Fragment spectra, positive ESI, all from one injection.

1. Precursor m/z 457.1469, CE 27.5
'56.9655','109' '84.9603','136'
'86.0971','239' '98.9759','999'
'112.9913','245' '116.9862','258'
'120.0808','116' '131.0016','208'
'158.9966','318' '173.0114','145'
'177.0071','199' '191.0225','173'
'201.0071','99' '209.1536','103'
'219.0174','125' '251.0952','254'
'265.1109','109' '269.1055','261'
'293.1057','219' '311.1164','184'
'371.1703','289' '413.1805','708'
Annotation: By mass alone: 120.0808 C8H10N+, 86.0971 C5H12N+. Often a marker: 86.0971 (leucine or isoleucine immonium); isomers are possible.

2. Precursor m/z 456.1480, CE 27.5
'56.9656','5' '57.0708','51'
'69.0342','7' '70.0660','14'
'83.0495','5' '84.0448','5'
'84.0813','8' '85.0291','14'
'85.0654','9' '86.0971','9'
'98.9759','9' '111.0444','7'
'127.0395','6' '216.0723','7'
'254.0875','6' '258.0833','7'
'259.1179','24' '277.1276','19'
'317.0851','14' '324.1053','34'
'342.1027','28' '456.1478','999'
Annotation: Losses from the precursor: C5H8O4 to 324.1053. By mass alone: 127.0395 C6H7O3+, 111.0444 C6H7O2+, 86.0971 C5H12N+, 85.0654 C5H9O+, 85.0291 C4H5O2+, 84.0813 C5H10N+, 84.0448 C4H6NO+, 83.0495 C5H7O+, 69.0342 C4H5O+. Often a marker: 84.0813 (lysine or pipecolate immonium); isomers are possible.

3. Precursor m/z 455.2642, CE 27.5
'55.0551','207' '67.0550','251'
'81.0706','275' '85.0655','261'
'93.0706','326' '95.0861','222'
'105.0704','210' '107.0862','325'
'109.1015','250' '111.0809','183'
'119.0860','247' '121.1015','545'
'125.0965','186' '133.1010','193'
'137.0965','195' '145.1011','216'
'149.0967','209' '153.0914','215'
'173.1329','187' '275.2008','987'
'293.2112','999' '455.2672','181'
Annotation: Likely formula C24H38O8 ([M+H]+, ion C24H39O8+). Confidence 0.71.
Fragment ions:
55.0551: C4H7+
67.0550: C5H7+
81.0706: C6H9+
85.0655: C5H9O+
93.0706: C7H9+
95.0861: C7H11+
105.0704: C8H9+
107.0862: C8H11+
109.1015: C8H13+
111.0809: C7H11O+
119.0860: C9H11+
121.1015: C9H13+
125.0965: C8H13O+
133.1010: C10H13+
137.0965: C9H13O+
145.1011: C11H13+
149.0967: C10H13O+
153.0914: C9H13O2+
173.1329: C13H17+
275.2008: C18H27O2+
293.2112: C18H29O3+
455.2672: C24H39O8+ precursor

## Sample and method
Study organism: Calystegia hederacea
Instrument: Q Exactive
Title: Reference metabolome of Calystegia hederacea, several tissues, redundant spectra removed
